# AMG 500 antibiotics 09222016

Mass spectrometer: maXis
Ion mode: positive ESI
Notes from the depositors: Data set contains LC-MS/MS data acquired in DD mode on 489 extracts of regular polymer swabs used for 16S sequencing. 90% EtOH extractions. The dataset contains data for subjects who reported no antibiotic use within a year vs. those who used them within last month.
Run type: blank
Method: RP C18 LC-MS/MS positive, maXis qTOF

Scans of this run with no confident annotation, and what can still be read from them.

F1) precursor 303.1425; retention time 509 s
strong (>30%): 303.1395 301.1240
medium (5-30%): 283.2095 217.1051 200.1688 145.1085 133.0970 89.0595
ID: By mass alone: 133.0970 C5H13N2O2+, 89.0595 C4H9O2+.

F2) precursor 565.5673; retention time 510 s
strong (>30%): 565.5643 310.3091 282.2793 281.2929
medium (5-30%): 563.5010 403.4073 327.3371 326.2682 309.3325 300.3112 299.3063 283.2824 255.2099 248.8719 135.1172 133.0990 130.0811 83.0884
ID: Tentatively N-[2-(hexadecanoylamino)ethyl]octadecanamide, CCCCCCCCCCCCCCCCCC(=O)NCCNC(=O)CCCCCCCCCCCCCCC or a related isomer (C36H72N2O2, [M+H]+). Confidence 0.70.
Structure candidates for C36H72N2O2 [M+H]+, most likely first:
- N-[2-(hexadecanoylamino)ethyl]octadecanamide, CCCCCCCCCCCCCCCCCC(=O)NCCNC(=O)CCCCCCCCCCCCCCC (70%)
- none of these (30%)
Peak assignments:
- 135.1172 C10H15+
- 255.2099 C19H27+
- 282.2793 C18H36NO+
- 299.3063 C18H39N2O+
- 310.3091 C20H40NO+
- 327.3371 C20H43N2O+
- 565.5643 C36H73N2O2+ (precursor)

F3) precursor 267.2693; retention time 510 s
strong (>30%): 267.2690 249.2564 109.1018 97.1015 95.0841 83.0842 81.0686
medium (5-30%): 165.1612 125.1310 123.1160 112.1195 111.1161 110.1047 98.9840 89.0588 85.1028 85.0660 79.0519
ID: Ion formula probably C18H35O+. Possibly formed in the source.

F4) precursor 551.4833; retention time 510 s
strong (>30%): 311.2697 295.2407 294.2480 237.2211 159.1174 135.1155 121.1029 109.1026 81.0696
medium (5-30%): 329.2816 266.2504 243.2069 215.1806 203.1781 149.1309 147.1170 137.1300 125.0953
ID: By mass alone: 159.1174 C12H15+, 147.1170 C11H15+, 81.0696 C6H9+.

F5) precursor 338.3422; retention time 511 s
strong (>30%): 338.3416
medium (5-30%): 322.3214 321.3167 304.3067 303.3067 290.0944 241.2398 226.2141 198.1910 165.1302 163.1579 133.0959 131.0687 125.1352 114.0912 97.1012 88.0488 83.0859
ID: Likely the lipid FA 22:1 amide (C22H43NO, [M+H]+).

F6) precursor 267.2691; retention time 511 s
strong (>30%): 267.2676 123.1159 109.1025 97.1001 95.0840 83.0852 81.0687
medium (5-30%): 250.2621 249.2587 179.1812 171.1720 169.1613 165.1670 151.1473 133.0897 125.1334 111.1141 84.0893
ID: Ion formula probably C18H35O+. Possibly formed in the source.

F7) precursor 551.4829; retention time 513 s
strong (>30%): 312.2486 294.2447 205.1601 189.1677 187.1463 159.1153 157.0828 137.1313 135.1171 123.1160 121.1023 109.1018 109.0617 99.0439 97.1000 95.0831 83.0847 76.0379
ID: By mass alone: 135.1171 C10H15+, 123.1160 C9H15+, 109.1018 C8H13+, 83.0847 C6H11+.

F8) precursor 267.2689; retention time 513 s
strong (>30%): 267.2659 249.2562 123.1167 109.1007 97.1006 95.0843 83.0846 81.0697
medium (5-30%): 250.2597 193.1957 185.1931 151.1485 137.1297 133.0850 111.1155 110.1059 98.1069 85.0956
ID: The ion is C18H35O+. Confidence 1.00.
Peak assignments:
- 81.0697 C6H9+
- 83.0846 C6H11+
- 97.1006 C7H13+
- 109.1007 C8H13+
- 123.1167 C9H15+
- 151.1485 C11H19+
- 193.1957 C14H25+ (C4H10O lost)
- 249.2562 C18H33+ (H2O lost)
- 267.2659 C18H35O+ (precursor)

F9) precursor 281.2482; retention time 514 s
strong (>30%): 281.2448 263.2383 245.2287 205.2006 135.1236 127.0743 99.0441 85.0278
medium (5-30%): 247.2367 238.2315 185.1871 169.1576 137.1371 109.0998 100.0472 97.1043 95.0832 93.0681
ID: Candidate ion formulas, none certain: C18H33O2+, score 0.88. Under C18H33O2+: main product ions: 263.2383 C18H31O+, 169.1576 C11H21O+, 127.0743 C7H11O2+, 99.0441 C5H7O2+, 85.0278 C4H5O2+. Mass differences fit H2O to 263.2383.

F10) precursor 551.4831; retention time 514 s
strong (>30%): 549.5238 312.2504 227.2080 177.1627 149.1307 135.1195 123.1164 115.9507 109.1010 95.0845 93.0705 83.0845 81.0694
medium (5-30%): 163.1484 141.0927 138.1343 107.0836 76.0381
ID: By mass alone: 163.1484 C12H19+, 123.1164 C9H15+, 109.1010 C8H13+, 93.0705 C7H9+, 83.0845 C6H11+, 81.0694 C6H9+.

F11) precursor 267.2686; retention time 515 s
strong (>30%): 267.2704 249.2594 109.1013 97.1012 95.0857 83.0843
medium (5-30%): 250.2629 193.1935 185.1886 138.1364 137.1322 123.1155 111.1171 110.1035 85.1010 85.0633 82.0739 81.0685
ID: Ion formula probably C18H35O+. Possibly formed in the source. Confidence 0.76.
Peak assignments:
- 85.1010 C6H13+
- 95.0857 C7H11+
- 97.1012 C7H13+
- 109.1013 C8H13+
- 111.1171 C8H15+
- 137.1322 C10H17+
- 267.2704 C18H35O+ (precursor)

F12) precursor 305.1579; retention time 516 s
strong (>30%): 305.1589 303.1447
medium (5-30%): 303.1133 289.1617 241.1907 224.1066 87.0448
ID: Candidate ion formulas, none certain: C14H25O7+, score 0.08. By mass alone: 87.0448 C4H7O2+.

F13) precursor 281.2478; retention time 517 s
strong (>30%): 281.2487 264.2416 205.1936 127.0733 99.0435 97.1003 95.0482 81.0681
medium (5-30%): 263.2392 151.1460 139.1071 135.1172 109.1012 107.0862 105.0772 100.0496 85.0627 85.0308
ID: The ion is C18H33O2+.

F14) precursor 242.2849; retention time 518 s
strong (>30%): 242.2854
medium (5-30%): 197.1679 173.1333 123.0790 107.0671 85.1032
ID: Ion formula probably C16H36N+.

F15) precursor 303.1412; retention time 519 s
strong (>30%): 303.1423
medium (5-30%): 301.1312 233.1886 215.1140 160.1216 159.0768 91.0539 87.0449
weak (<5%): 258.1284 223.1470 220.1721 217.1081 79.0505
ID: By mass alone: 91.0539 C7H7+, 87.0449 C4H7O2+. Commonly read as 91.0539 (benzyl or tropylium), though other structures fit.
